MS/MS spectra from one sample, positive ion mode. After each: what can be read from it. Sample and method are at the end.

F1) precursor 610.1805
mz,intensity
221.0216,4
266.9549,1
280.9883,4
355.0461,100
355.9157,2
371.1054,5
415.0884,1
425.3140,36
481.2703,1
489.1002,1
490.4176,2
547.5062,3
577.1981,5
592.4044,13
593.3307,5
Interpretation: Likely siloxane background ion. A better scan would help confirm this. Eluted at 11.0 min.

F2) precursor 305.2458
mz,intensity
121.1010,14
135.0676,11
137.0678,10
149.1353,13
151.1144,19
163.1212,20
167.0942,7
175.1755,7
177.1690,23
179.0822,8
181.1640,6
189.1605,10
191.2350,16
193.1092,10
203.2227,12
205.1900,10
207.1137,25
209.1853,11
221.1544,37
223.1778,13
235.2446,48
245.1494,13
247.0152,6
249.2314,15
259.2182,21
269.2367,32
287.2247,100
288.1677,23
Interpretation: Best ion formula, uncertain: C20H33O2+. Much of the strong signal is not assigned to this ion. Eluted at 11.1 min.

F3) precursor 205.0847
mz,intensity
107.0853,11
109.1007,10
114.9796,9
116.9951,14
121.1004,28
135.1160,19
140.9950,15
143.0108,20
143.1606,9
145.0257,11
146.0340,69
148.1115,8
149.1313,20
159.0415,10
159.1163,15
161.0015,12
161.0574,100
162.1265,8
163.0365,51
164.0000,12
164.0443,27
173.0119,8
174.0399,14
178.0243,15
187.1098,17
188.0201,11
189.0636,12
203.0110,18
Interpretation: Best ion formula, uncertain: C12H13O3+. The call may need more than this one scan. Eluted at 11.4 min.

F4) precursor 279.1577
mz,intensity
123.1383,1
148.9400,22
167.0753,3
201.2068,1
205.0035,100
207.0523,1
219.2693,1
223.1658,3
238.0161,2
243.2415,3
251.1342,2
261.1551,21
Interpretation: Ion formula C16H23O4+; adduct and structure open. A better scan would help confirm this. Much of the strong signal is not assigned to this ion. Eluted at 11.8 min.

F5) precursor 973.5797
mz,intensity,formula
263.0460,4,C13H12O4P+
319.1255,10,
375.1862,50,
375.9401,1,
431.2566,45,C29H35O3+
432.1194,1,
486.1148,1,
487.3529,100,
488.2804,2,
Interpretation: Best ion formula, uncertain: C58H87O8P2+. This ion alone may not settle the call. Eluted at 11.9 min.

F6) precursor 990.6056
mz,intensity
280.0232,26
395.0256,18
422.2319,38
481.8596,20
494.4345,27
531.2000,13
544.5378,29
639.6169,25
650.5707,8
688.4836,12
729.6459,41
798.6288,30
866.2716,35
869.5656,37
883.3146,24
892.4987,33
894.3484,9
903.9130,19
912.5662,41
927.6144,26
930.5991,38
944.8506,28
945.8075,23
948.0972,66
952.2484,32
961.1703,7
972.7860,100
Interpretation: Best ion formula, uncertain: C58H90NO8P2+. This ion alone may not settle the call. Eluted at 12.0 min.

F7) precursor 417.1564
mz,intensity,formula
91.0540,1,
117.0095,7,
133.1004,1,C10H13+
145.0486,1,
147.0197,3,C5H8O3P+
147.1161,13,C11H15+
159.0194,1,C6H8O3P+
159.0797,1,C11H11O+
161.1315,1,C12H17+
163.0143,1,
165.0302,4,
189.1627,2,C14H21+
210.9909,1,C5H9O5P2+
215.0825,1,C10H16O3P+
215.1419,3,C15H19O+
223.0507,4,C11H12O3P+
229.0013,19,C5H11O6P2+
241.0611,1,
279.1129,4,C15H20O3P+
305.0327,5,C11H15O6P2+
361.0947,11,C15H23O6P2+ (loss of C4H8)
417.1570,100,C19H31O6P2+ precursor
Interpretation: Tentatively CC(C)(C)c1ccc(OP2OCC3(COP(O)OC3)CO2)c(C(C)(C)C)c1 or a related isomer (C19H30O6P2, [M+H]+). Eluted at 12.7 min.
Chance of each structure for C19H30O6P2 [M+H]+: 0.47 CC(C)(C)c1ccc(OP2OCC3(COP(O)OC3)CO2)c(C(C)(C)C)c1 | 0.53 none of these

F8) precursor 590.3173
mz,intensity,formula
91.0541,1,
93.0695,1,
95.0846,1,
104.1065,82,C5H14NO+
119.0846,2,
121.0640,4,
131.0850,1,
133.0851,5,
133.1004,1,
146.9810,38,C2H5NaO4P+
147.0799,1,
165.0903,2,
176.9913,2,
247.2043,4,C17H27O+
291.2295,4,
385.2720,7,C25H37O3+
407.2532,9,
487.2181,7,C25H37NaO6P+
531.2448,100,C27H41NaO7P+ (loss of C3H9N)
Interpretation: Probably LPC 22:6, C30H50NO7P, as [M+Na]+. Eluted at 12.7 min.

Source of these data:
Sample origin: Mus musculus
Acquired on: LTQ Orbitrap Velos Pro
Method: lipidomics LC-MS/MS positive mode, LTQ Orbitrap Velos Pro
Material: lung
Time: 1 days
Dataset: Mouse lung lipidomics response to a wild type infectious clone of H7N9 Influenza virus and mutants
Tags: omics, lipidomics, H7N9
